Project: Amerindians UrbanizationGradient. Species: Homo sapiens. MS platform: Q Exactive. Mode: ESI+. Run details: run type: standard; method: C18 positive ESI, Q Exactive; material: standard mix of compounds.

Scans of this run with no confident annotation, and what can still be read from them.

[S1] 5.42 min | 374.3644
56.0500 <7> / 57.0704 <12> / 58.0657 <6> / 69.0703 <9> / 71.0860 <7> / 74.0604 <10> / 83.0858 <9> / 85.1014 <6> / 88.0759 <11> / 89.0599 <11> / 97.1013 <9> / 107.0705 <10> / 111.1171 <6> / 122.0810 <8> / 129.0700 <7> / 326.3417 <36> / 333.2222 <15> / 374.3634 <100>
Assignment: By mass alone: 129.0700 C10H9+, 122.0810 C4H12NO3+, 111.1171 C8H15+, 107.0705 C4H11O3+, 97.1013 C7H13+, 89.0599 C4H9O2+, 88.0759 C4H10NO+, 85.1014 C6H13+, 83.0858 C6H11+, 74.0604 C3H8NO+, 71.0860 C5H11+, 69.0703 C5H9+, 58.0657 C3H8N+, 57.0704 C4H9+, 56.0500 C3H6N+. No formula scored well. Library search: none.

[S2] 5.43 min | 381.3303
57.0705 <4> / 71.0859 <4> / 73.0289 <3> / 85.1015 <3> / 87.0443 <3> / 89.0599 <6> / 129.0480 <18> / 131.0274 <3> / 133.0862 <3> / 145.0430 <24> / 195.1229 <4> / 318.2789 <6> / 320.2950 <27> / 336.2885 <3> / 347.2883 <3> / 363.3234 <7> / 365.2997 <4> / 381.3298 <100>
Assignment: By mass alone: 133.0862 C6H13O3+, 89.0599 C4H9O2+, 87.0443 C4H7O2+, 85.1015 C6H13+, 73.0289 C3H5O2+, 71.0859 C5H11+, 57.0705 C4H9+. No formula scored well. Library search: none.

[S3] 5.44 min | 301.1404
55.0548 <6> = C4H7+ / 57.0705 <13> = C4H9+ / 62.0605 <43> / 67.0546 <7> = C5H7+ / 69.0703 <12> = C5H9+ / 71.0860 <11> = C5H11+ / 81.0702 <17> = C6H9+ / 83.0859 <11> = C6H11+ / 95.0856 <23> = C7H11+ / 97.1010 <11> = C7H13+ / 107.0858 <6> = C8H11+ / 109.1012 <12> = C8H13+ / 123.1167 <9> = C9H15+ / 133.1014 <4> = C10H13+ / 189.1124 <6> = C9H17O4+ / 283.2635 <18> / 284.2657 <8> / 301.1405 <100> = C16H22NaO4+ precursor
Assignment: Ion formula probably C16H22NaO4+. A better scan would help confirm this. Confidence 0.73.

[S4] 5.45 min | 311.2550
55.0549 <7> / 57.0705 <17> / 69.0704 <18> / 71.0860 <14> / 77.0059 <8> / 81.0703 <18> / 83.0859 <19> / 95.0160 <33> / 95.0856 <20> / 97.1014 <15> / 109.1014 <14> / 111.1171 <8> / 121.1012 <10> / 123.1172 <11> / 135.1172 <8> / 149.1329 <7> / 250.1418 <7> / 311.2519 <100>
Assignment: By mass alone: 111.1171 C8H15+, 109.1014 C8H13+, 97.1014 C7H13+, 95.0856 C7H11+, 83.0859 C6H11+, 81.0703 C6H9+, 71.0860 C5H11+, 69.0704 C5H9+, 57.0705 C4H9+, 55.0549 C4H7+. No formula scored well. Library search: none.

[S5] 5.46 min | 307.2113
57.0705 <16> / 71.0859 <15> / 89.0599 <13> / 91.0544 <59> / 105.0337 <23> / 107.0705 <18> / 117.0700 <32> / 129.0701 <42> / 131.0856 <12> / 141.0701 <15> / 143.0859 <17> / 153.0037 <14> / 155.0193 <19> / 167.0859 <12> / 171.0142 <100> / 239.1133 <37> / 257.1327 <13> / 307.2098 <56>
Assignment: By mass alone: 107.0705 C4H11O3+, 91.0544 C7H7+, 89.0599 C4H9O2+, 71.0859 C5H11+, 57.0705 C4H9+. No formula scored well. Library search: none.

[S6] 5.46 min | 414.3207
57.0704 <24> = C4H9+ / 71.0859 <50> = C5H11+ / 81.0701 <7> = C6H9+ / 85.1014 <34> = C6H13+ / 89.0599 <55> / 93.0700 <11> = C7H9+ / 95.0857 <6> = C7H11+ / 119.0858 <24> = C9H11+ / 121.0649 <59> = C8H9O+ / 123.0239 <19> / 133.0861 <26> / 147.0807 <7> = C10H11O+ / 165.0912 <45> = C10H13O2+ / 177.1127 <7> / 209.1171 <12> = C12H17O3+ / 271.1539 <100> = C14H23O5+ / 352.3573 <7> / 397.2941 <6> = C23H41O5+ loss of NH3
Assignment: [M+NH4]+ of C23H40O5; a weak lead is nonoxynol 4, CCCCCCCCCc1ccc(OCCOCCOCCOCCO)cc1 or something close to it. Confidence 0.51.
Possible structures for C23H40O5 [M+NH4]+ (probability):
0.30 CCCCCCC(C)(C)c1ccc(OCCOCCOCCOCCO)cc1
0.19 nonoxynol 4, CCCCCCCCCc1ccc(OCCOCCOCCOCCO)cc1
0.51 something else

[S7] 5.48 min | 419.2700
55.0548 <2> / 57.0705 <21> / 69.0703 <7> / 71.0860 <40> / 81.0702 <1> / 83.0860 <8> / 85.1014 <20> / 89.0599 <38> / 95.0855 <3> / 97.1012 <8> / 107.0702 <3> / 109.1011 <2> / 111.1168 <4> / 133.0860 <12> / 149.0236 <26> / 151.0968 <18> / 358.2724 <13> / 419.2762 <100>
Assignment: By mass alone: 111.1168 C8H15+, 107.0702 C4H11O3+, 97.1012 C7H13+, 95.0855 C7H11+, 89.0599 C4H9O2+, 85.1014 C6H13+, 83.0860 C6H11+, 71.0860 C5H11+, 69.0703 C5H9+, 57.0705 C4H9+. No formula scored well. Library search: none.

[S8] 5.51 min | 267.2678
55.0549 <21> = C4H7+ / 57.0705 <39> = C4H9+ / 67.0547 <29> = C5H7+ / 69.0704 <40> = C5H9+ / 71.0496 <17> = C4H7O+ / 71.0860 <20> = C5H11+ / 81.0702 <61> = C6H9+ / 83.0858 <56> = C6H11+ / 85.1015 <13> = C6H13+ / 95.0857 <100> = C7H11+ / 97.1014 <44> = C7H13+ / 98.9844 <17> / 109.1014 <63> = C8H13+ / 111.1171 <10> = C8H15+ / 123.1170 <27> = C9H15+ / 137.1326 <11> = C10H17+ / 203.1393 <12> / 267.2699 <12> = C18H35O+ precursor
Assignment: Tentatively the lipid FOH 18:2 (C18H34O, [M+H]+). Confidence 0.53.

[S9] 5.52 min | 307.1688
89.0599 <20> / 91.0544 <100> = C7H7+ / 105.0337 <52> = C7H5O+ / 105.0700 <18> = C8H9+ / 107.0704 <28> / 117.0700 <57> = C9H9+ / 129.0701 <77> = C10H9+ / 131.0857 <25> = C10H11+ / 135.0806 <17> = C9H11O+ / 141.0700 <31> = C11H9+ / 143.0858 <42> = C11H11+ / 167.0858 <30> = C13H11+ / 171.0142 <30> / 179.0860 <16> = C14H11+ / 205.1014 <21> = C16H13+ / 245.1329 <25> = C19H17+ loss of C2H6O2 / 257.1326 <28> = C20H17+ loss of CH6O2 / 275.1433 <17> = C20H19O+ loss of CH4O
Assignment: Ion C21H23O2+, likely [M+H]+ of C21H22O2; structure open. Confidence 0.74.

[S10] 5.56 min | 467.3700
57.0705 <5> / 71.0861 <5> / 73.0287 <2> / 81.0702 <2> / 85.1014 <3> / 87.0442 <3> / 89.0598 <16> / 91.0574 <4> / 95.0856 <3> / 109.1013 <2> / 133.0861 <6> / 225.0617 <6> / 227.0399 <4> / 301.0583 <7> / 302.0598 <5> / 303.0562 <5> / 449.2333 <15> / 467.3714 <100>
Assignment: By mass alone: 109.1013 C8H13+, 95.0856 C7H11+, 89.0598 C4H9O2+, 87.0442 C4H7O2+, 85.1014 C6H13+, 81.0702 C6H9+, 73.0287 C3H5O2+, 71.0861 C5H11+, 57.0705 C4H9+. No formula scored well. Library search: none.

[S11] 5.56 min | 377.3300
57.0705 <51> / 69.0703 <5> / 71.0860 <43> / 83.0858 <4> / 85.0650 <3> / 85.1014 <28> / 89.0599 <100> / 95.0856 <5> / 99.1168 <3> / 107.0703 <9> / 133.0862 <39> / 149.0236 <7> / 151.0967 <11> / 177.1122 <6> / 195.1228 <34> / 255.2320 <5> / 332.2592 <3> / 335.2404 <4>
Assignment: By mass alone: 107.0703 C4H11O3+, 89.0599 C4H9O2+, 85.1014 C6H13+, 71.0860 C5H11+, 69.0703 C5H9+, 57.0705 C4H9+. No formula scored well. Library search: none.

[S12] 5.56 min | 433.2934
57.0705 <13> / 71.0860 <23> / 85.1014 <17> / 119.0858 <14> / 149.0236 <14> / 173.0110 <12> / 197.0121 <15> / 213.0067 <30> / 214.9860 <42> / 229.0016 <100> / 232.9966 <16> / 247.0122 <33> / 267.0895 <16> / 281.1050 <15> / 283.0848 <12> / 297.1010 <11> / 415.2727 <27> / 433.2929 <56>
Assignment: By mass alone: 119.0858 C9H11+, 85.1014 C6H13+, 71.0860 C5H11+, 57.0705 C4H9+. No formula scored well. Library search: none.

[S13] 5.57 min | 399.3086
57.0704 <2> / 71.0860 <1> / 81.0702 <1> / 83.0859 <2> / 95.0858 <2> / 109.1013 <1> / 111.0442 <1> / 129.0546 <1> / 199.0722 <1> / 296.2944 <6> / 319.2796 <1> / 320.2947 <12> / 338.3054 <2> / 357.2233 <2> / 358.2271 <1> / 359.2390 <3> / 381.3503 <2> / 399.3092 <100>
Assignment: Ion formula probably C21H44NaO5+. This ion alone may not settle the call.

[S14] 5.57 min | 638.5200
55.0548 <7> = C4H7+ / 57.0704 <11> = C4H9+ / 69.0703 <19> = C5H9+ / 71.0860 <7> = C5H11+ / 73.0652 <6> = C4H9O+ / 81.0701 <11> = C6H9+ / 83.0858 <22> = C6H11+ / 87.0442 <8> = C4H7O2+ / 89.0599 <100> / 95.0857 <9> = C7H11+ / 97.1014 <22> = C7H13+ / 109.1014 <7> = C8H13+ / 111.1171 <14> = C8H15+ / 117.0912 <6> = C6H13O2+ / 133.0861 <58> / 171.0141 <13> = C3H7O8+ / 177.1124 <17> / 311.2947 <7> = C20H39O2+
Assignment: [M+NH4]+ of C34H68O9; a weak lead is CCCCCCCCC=CCCCCCCCCOCCOCCOCCOCCOCCOCCOCCOCCO or something close to it. Confidence 0.53.
Possible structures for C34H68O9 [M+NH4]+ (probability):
0.53 CCCCCCCCC=CCCCCCCCCOCCOCCOCCOCCOCCOCCOCCOCCO
0.06 CCCCCCCCC=CCCCCCCCCC(O)COCCOCCOCCOCCOCCOCCOCCO
0.41 something else

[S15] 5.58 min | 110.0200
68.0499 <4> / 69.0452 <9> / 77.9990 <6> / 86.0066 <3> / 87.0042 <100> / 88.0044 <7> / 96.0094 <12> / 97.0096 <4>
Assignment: Reads as magnesium adduct ion (MgC2H4N3O+). A better scan would help confirm this. Confidence 0.90.

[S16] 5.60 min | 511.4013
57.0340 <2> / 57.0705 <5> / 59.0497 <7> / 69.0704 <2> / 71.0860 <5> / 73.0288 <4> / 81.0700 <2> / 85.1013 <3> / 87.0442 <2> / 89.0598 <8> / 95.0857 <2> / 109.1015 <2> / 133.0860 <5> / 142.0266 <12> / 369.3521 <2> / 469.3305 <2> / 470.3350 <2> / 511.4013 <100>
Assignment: By mass alone: 109.1015 C8H13+, 95.0857 C7H11+, 89.0598 C4H9O2+, 87.0442 C4H7O2+, 85.1013 C6H13+, 81.0700 C6H9+, 73.0288 C3H5O2+, 71.0860 C5H11+, 69.0704 C5H9+, 59.0497 C3H7O+, 57.0705 C4H9+, 57.0340 C3H5O+. No formula scored well. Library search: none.

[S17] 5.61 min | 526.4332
57.0705 <19> = C4H9+ / 69.0703 <3> / 71.0859 <14> = C5H11+ / 85.1013 <10> = C6H13+ / 87.0442 <6> = C4H7O2+ / 89.0599 <100> / 90.0632 <3> / 133.0861 <64> / 177.1126 <14> / 327.2016 <21> = C14H31O8+ / 447.3484 <3> / 509.4033 <4>
Assignment: [M+NH4]+ of C27H56O8; a weak lead is CCCCCCCCCCCCCOCCOCCOCCOCCOCCOCCOCCO or something close to it. Confidence 0.70.
Possible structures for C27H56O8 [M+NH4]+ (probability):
0.70 CCCCCCCCCCCCCOCCOCCOCCOCCOCCOCCOCCO
0.04 CC(C)CCCCCCCCCCOCCOCCOCCOCCOCCOCCOCCO
0.26 something else

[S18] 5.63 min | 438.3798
57.0705 <20> = C4H9+ / 71.0860 <19> = C5H11+ / 85.1014 <14> = C6H13+ / 89.0599 <100> / 133.0861 <68> / 151.0968 <6> = C6H15O4+ / 177.1125 <11> / 195.1228 <5> = C8H19O5+ / 239.1493 <61> = C10H23O6+ / 421.3528 <8> = C23H49O6+ loss of NH3
Assignment: Ion C23H52NO6+, likely [M+NH4]+ of C23H48O6; structure open. Confidence 0.89.
Possible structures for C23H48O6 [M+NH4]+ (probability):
0.13 2-[2-[2-[2-(2-tridecoxyethoxy)ethoxy]ethoxy]ethoxy]ethanol, CCCCCCCCCCCCCOCCOCCOCCOCCOCCO
0.08 CCCCCCCCCCCC(C)OCCOCCOCCOCCOCCO (in silico)
0.03 CCCCCCCC(CCCCC)OCCOCCOCCOCCOCCO
0.76 something else

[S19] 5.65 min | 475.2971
57.0704 <17> = C4H9+ / 251.0469 <72> = C12H12O4P+ / 252.0501 <3> / 307.1090 <66> = C16H20O4P+ / 308.1121 <4> / 363.1725 <100> = C20H28O4P+ / 364.1758 <9> / 419.2351 <16> = C24H36O4P+ loss of C4H8
Assignment: Ion C28H44O4P+, likely [M+H]+ of C28H43O4P; structure open. Confidence 0.90.
Possible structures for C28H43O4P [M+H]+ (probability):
0.30 bis(2,4-ditert-butylphenyl) hydrogen phosphate, CC(C)(C)c1ccc(OP(=O)(O)Oc2ccc(C(C)(C)C)cc2C(C)(C)C)c(C(C)(C)C)c1
0.07 bis(2,6-ditert-butylphenyl) hydrogen phosphate, CC(C)(C)c1cccc(C(C)(C)C)c1OP(=O)(O)Oc1c(C(C)(C)C)cccc1C(C)(C)C
0.04 CC(C)(C)CC(C)(C)c1ccc(OP(=O)(O)Oc2ccc(C(C)(C)CC(C)(C)C)cc2)cc1
0.03 bis(3,5-ditert-butylphenyl) hydrogen phosphate, CC(C)(C)c1cc(OP(=O)(O)Oc2cc(C(C)(C)C)cc(C(C)(C)C)c2)cc(C(C)(C)C)c1
0.56 something else

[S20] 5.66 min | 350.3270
57.0704 <25> = C4H9+ / 71.0859 <26> = C5H11+ / 73.0287 <4> / 85.1014 <16> = C6H13+ / 89.0599 <94> / 107.0705 <7> = C4H11O3+ / 133.0860 <18> / 151.0967 <100> = C6H15O4+ / 333.3008 <4> = C19H41O4+ loss of NH3
Assignment: [M+NH4]+ of C19H40O4; a weak lead is 2-[2-(2-tridecoxyethoxy)ethoxy]ethanol, CCCCCCCCCCCCCOCCOCCOCCO or something close to it. Confidence 0.59.
Possible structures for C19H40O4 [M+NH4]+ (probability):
0.59 2-[2-(2-tridecoxyethoxy)ethoxy]ethanol, CCCCCCCCCCCCCOCCOCCOCCO
0.07 2-[2-[2-(11-methyldodecoxy)ethoxy]ethoxy]ethanol, CC(C)CCCCCCCCCCOCCOCCOCCO
0.34 something else

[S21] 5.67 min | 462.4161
55.0548 <7> = C4H7+ / 57.0704 <11> = C4H9+ / 69.0703 <18> = C5H9+ / 71.0860 <10> = C5H11+ / 81.0702 <8> = C6H9+ / 83.0858 <19> = C6H11+ / 89.0599 <100> / 95.0858 <8> = C7H11+ / 97.1014 <22> = C7H13+ / 111.1170 <12> = C8H15+ / 133.0861 <40> / 151.0967 <8> = C6H15O4+ / 177.1126 <10> / 195.1229 <33> = C8H19O5+ / 223.0641 <12> / 225.0434 <9> / 299.0617 <16> / 445.3894 <15> = C26H53O5+ loss of NH3
Assignment: [M+NH4]+ of C26H52O5; a weak lead is 2-[2-[2-(2-octadec-9-enoxyethoxy)ethoxy]ethoxy]ethanol, CCCCCCCCC=CCCCCCCCCOCCOCCOCCOCCO or something close to it. Confidence 0.61.
Possible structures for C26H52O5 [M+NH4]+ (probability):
0.61 2-[2-[2-(2-octadec-9-enoxyethoxy)ethoxy]ethoxy]ethanol, CCCCCCCCC=CCCCCCCCCOCCOCCOCCOCCO
0.39 something else

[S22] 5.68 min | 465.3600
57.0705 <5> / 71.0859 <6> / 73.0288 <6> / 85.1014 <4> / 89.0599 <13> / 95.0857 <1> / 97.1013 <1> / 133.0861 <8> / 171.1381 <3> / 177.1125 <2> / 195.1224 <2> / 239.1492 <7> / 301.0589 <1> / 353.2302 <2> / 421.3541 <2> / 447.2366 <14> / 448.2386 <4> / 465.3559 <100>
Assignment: By mass alone: 97.1013 C7H13+, 95.0857 C7H11+, 89.0599 C4H9O2+, 85.1014 C6H13+, 73.0288 C3H5O2+, 71.0859 C5H11+, 57.0705 C4H9+. No formula scored well. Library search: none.

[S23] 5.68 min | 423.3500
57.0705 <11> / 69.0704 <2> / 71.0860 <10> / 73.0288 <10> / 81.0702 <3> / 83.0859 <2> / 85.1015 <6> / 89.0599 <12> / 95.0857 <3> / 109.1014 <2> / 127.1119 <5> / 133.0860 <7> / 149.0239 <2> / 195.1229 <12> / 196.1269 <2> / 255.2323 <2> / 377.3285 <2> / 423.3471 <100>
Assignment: By mass alone: 109.1014 C8H13+, 95.0857 C7H11+, 89.0599 C4H9O2+, 85.1015 C6H13+, 83.0859 C6H11+, 81.0702 C6H9+, 73.0288 C3H5O2+, 71.0860 C5H11+, 69.0704 C5H9+, 57.0705 C4H9+. No formula scored well. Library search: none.

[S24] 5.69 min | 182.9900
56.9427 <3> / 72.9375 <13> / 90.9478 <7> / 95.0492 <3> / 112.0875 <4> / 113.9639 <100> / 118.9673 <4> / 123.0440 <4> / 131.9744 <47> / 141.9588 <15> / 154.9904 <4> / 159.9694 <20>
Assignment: Likely inorganic or metal-containing ion. Confidence 0.80.

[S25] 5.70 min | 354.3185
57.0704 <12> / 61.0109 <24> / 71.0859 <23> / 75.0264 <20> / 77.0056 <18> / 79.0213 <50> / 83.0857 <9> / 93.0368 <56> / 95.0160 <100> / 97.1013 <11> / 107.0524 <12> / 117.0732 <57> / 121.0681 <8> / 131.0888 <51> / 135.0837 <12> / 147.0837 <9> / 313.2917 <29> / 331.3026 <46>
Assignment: By mass alone: 97.1013 C7H13+, 83.0857 C6H11+, 71.0859 C5H11+, 57.0704 C4H9+. No formula scored well. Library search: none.
